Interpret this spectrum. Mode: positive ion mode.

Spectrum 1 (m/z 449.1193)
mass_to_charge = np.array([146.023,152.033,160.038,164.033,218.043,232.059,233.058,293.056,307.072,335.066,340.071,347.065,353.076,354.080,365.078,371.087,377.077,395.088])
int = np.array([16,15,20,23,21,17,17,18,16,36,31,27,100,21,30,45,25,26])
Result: Reads as metal adduct ion. (p = 0.58). Eluted at 3.1 min.

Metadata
Organism: Homo sapiens
Acquired on: impact
Material: feces
Treatment: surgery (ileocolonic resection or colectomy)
Clinical group: Crohn's disease
Dataset: SEED Grants - IBD Fecal
Tags: GNPS, IBD, Fecal, Metabolomics
Repository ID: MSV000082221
